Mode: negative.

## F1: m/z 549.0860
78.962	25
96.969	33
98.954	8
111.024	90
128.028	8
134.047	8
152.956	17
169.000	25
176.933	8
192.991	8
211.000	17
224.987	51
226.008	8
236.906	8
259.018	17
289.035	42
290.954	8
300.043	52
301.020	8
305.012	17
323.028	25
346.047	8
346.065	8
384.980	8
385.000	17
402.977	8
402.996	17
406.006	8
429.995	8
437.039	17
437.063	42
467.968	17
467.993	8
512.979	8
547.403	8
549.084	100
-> Best ion formula, uncertain: C18H22N4O14P-. (p = 0.58). Eluted at 469 s.
Assigned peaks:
- 96.969 H2O4P-
- 134.047 C4H8NO4-
- 402.977 C7H8N4O14P-
- 429.995 C13H9N3O12P-
- 437.039 C17H14N2O10P-
- 549.084 C18H22N4O14P- (precursor)
Chance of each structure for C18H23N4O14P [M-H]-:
- Uridylyl-(3',5')-uridine, O=c1ccn(C2OC(COP(=O)(O)OC3C(CO)OC(n4ccc(=O)[nH]c4=O)C3O)C(O)C2O)c(=O)[nH]1 (0.30)
- O=c1ccn(C2OC(COP(=O)(O)OC3C(O)C(CO)OC3n3ccc(=O)[nH]c3=O)C(O)C2O)c(=O)[nH]1 (0.10)
- none of these (0.60)

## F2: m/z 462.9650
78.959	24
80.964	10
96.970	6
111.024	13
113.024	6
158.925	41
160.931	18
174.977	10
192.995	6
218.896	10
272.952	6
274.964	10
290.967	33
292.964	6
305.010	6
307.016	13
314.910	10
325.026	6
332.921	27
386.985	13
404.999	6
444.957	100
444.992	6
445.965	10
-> Reads as inorganic or metal-containing ion. (p = 0.65). Eluted at 474 s.

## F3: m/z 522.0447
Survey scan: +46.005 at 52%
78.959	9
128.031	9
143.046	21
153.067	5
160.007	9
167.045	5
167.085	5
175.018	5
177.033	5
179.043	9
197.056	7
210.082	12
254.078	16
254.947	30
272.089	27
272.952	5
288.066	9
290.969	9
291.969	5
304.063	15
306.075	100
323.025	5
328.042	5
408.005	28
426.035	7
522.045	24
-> C15H18N5O12P2-; most likely C15H19N5O12P2 as [M-H]-. No structure assigned. Class: Purine nucleotides. This scan alone may not settle the call. (p = 0.91). Eluted at 472 s.
Assigned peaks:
- 78.959 O3P-
- 143.046 C5H7N2O3-
- 153.067 C7H9N2O2-
- 167.045 C7H7N2O3-
- 197.056 C8H9N2O4-
- 272.089 C10H14N3O6-
- 522.045 C15H18N5O12P2- (precursor)
Chance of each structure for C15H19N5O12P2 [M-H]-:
- Nc1ncnc2c1ncn2C1OC(COP(=O)(O)OP(=O)(O)OCC2C=CC(=O)O2)C(O)C1O (in silico) (0.14)
- none of these (0.86)

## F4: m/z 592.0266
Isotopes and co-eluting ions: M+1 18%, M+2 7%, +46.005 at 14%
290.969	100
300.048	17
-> Reads as inorganic or metal-containing ion. (p = 0.80). Eluted at 472 s.

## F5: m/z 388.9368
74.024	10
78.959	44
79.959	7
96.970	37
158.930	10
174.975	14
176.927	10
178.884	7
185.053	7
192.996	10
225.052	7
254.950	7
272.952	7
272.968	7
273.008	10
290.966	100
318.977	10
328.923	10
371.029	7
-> Reads as inorganic or metal-containing ion. (p = 0.65). Eluted at 471 s.

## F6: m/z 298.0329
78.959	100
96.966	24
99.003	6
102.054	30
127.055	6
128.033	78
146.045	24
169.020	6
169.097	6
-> Best ion formula, uncertain: C8H13NO9P-. Eluted at 470 s.

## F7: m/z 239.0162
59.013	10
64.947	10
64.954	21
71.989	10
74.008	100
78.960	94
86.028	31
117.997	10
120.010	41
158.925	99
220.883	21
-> Likely Cystine, NC(CSSCC(N)C(=O)O)C(=O)O (C6H12N2O4S2, [M-H]-). The spectrum may be mixed. Eluted at 469 s.

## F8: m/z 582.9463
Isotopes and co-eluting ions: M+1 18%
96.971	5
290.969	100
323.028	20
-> Reads as inorganic or metal-containing ion. (p = 0.80). Eluted at 470 s.

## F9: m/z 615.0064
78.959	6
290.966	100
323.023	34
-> C14H22N2O19P3-; most likely C14H23N2O19P3 as [M-H]-. No structure assigned. (p = 0.89). Eluted at 472 s.
Assigned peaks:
- 78.959 O3P-
Chance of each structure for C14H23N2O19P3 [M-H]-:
- O=c1ccn(C2OC(COP(=O)(O)OP(=O)(O)OC3OC(COP(=O)(O)O)C(O)C3O)C(O)C2O)c(=O)[nH]1 (in silico) (0.12)
- O=c1ccn(C2OC(COP(=O)(OC3(O)CC(O)C(CO)O3)OP(=O)(O)OP(=O)(O)O)C(O)C2O)c(=O)[nH]1 (0.03)
- none of these (0.85)

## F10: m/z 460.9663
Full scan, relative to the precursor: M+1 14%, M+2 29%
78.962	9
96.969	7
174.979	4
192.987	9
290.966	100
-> Reads as inorganic or metal-containing ion. (p = 0.65). Eluted at 471 s.

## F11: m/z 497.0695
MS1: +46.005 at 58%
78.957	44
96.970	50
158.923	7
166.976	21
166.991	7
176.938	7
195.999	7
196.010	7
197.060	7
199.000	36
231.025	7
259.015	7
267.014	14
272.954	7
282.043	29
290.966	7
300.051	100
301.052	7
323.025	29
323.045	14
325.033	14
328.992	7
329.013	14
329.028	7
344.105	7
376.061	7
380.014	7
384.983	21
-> Formula: undetermined. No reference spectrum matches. Eluted at 469 s.

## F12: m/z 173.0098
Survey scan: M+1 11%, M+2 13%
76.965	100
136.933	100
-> The ion is C6H5O6-. This ion alone may not settle the call. Some main peaks are unassigned, so the spectrum may be mixed. Eluted at 470 s.

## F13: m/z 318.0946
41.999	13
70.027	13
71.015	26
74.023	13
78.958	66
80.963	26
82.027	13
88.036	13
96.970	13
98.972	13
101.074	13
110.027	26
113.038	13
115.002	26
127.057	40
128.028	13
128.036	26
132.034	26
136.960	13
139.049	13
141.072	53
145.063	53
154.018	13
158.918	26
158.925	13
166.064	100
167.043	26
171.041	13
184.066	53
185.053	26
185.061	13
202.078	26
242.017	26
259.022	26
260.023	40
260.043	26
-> C11H16N3O8-; most likely C11H17N3O8 as [M-H]-. No structure assigned. Eluted at 473 s.

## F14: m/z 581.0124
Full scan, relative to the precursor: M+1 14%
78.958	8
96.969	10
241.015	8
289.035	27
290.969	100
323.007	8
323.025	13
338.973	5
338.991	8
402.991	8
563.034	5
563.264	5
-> Ranked ion formulas (unconfirmed): C19H19O17P2- 0.15. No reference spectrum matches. Eluted at 473 s.

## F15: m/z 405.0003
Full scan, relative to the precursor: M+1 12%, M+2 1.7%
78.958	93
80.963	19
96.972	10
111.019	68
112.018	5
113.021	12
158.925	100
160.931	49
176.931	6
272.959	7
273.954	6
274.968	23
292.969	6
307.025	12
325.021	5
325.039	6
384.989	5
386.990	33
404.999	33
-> Best ion formula, uncertain: C9H13N2O12P2-. What was isolated is the M+2 isotope of that ion. Eluted at 474 s.

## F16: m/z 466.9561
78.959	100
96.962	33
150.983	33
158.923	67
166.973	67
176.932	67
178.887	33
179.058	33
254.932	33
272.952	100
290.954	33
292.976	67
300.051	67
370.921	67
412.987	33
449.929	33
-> Reads as inorganic or metal-containing ion. (p = 0.65). Eluted at 473 s.

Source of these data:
Organism or sample type: Homo sapiens
Instrument: ABI Sciex 6600 TripleTOF
Sample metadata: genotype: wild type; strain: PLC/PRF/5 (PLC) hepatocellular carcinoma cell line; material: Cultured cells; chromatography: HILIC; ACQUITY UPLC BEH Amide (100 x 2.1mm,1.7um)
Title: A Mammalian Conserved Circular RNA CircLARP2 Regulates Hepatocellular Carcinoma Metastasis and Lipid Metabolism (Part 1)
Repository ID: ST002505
